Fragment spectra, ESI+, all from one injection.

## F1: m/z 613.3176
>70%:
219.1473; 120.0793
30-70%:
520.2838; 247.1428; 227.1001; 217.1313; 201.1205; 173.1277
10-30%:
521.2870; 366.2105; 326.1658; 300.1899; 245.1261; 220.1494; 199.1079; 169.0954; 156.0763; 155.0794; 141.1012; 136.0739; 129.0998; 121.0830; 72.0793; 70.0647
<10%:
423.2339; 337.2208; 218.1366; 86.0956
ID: Fragments with one fitting formula: 86.0956 C5H12N+, 70.0647 C4H8N+. Elutes at 3.8 min.

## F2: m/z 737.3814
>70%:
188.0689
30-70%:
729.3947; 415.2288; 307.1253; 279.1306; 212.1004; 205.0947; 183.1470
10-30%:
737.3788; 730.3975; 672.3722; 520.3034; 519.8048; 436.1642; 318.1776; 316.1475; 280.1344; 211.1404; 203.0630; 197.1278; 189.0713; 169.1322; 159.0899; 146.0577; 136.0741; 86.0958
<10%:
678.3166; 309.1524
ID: Fragments with one fitting formula: 86.0958 C5H12N+. Elutes at 3.9 min.

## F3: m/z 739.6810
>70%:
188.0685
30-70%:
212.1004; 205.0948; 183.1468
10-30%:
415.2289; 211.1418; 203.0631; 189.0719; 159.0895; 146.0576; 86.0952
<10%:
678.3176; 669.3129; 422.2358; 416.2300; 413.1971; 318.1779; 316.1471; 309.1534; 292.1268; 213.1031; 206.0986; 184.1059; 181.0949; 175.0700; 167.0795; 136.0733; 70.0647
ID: Fragments with one fitting formula: 86.0952 C5H12N+, 70.0647 C4H8N+. Elutes at 3.9 min.

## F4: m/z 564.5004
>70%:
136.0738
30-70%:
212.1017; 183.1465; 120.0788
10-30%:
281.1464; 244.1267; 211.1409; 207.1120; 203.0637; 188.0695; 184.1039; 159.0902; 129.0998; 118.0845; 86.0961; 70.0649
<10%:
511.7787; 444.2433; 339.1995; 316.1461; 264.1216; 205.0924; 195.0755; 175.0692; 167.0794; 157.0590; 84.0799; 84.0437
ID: Fragments with one fitting formula: 86.0961 C5H12N+, 84.0799 C5H10N+, 84.0437 C4H6NO+, 70.0649 C4H8N+. Commonly read as 86.0961 (leucine or isoleucine immonium), 70.0649 (proline immonium), though other structures fit. Elutes at 4.0 min.

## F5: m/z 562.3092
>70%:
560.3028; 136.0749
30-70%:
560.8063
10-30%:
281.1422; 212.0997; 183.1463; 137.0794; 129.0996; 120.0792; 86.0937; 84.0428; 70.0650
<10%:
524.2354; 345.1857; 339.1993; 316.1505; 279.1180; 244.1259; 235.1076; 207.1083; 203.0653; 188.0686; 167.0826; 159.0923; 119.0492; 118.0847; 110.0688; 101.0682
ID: Fragments with one fitting formula: 70.0650 C4H8N+. Elutes at 4.0 min.

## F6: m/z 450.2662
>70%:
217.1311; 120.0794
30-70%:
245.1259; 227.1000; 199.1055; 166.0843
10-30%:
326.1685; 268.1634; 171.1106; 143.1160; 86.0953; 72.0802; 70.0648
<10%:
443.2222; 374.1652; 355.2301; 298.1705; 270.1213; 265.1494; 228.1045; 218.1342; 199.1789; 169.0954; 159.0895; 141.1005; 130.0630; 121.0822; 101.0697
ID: Fragments with one fitting formula: 101.0697 C4H9N2O+, 86.0953 C5H12N+, 72.0802 C4H10N+, 70.0648 C4H8N+. Elutes at 4.1 min.

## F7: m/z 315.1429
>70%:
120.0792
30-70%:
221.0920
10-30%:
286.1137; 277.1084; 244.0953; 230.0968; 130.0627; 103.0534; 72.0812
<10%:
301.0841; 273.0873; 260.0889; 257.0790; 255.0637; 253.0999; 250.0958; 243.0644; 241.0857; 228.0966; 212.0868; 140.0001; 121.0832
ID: Fragments with one fitting formula: 103.0534 C8H7+, 72.0812 C4H10N+. Elutes at 4.1 min.

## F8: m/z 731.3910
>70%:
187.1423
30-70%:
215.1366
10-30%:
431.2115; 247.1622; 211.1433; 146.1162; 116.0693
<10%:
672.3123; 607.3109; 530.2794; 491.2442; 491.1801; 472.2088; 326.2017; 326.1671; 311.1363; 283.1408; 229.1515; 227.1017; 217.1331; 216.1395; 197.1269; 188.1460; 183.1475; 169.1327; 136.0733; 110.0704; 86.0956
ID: Fragments with one fitting formula: 110.0704 C5H8N3+, 86.0956 C5H12N+. Elutes at 4.1 min.

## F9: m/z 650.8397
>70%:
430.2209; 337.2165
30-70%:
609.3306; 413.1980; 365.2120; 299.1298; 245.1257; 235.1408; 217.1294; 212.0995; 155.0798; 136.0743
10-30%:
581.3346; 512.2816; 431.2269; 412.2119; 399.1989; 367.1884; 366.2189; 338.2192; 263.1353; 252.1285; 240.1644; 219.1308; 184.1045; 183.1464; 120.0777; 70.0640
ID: Fragments with one fitting formula: 70.0640 C4H8N+. Commonly read as 70.0640 (proline immonium), though other structures fit. Elutes at 4.2 min.

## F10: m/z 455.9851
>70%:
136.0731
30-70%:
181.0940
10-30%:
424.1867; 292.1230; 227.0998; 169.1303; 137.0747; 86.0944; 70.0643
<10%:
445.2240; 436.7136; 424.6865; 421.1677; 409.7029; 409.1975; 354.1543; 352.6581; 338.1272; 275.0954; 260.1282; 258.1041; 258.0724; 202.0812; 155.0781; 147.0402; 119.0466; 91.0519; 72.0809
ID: Fragments with one fitting formula: 72.0809 C4H10N+, 70.0643 C4H8N+. Elutes at 4.3 min.

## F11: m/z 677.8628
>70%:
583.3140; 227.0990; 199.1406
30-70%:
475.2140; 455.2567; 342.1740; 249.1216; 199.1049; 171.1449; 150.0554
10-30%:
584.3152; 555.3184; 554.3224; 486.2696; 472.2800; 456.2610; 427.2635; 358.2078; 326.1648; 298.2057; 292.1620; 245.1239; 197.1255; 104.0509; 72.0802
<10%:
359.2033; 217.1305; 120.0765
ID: Fragments with one fitting formula: 72.0802 C4H10N+. Elutes at 4.4 min.

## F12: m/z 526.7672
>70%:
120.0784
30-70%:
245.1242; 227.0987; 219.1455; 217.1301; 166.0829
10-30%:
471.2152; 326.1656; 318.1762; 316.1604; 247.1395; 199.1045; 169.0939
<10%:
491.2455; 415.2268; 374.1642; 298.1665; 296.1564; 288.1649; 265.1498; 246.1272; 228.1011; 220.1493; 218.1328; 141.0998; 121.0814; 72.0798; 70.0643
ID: Fragments with one fitting formula: 72.0798 C4H10N+, 70.0643 C4H8N+. Elutes at 4.5 min.

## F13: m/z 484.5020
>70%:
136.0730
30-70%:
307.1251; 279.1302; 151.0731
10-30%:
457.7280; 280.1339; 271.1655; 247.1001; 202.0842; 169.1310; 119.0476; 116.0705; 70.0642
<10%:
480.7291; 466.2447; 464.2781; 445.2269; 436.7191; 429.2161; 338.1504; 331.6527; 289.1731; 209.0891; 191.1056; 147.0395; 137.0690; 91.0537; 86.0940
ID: Fragments with one fitting formula: 116.0705 C5H10NO2+, 91.0537 C7H7+, 70.0642 C4H8N+. Elutes at 4.5 min.

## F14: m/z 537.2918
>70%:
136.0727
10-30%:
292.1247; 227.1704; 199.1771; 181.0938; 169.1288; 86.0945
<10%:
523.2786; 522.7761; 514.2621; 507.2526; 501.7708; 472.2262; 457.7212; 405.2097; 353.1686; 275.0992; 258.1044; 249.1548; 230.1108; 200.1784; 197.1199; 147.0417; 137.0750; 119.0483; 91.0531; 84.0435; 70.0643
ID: Fragments with one fitting formula: 84.0435 C4H6NO+, 70.0643 C4H8N+. Elutes at 4.7 min.

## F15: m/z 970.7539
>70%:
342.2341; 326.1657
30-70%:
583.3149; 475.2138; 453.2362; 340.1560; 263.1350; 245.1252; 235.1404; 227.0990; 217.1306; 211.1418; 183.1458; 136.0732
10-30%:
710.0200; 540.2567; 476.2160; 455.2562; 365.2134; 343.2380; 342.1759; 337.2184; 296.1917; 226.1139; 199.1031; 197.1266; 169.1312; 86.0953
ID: Fragments with one fitting formula: 86.0953 C5H12N+. Commonly read as 86.0953 (leucine or isoleucine immonium), though other structures fit. Elutes at 4.9 min.

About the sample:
Organism or sample type: Mus musculus
Acquired on: impact
Method: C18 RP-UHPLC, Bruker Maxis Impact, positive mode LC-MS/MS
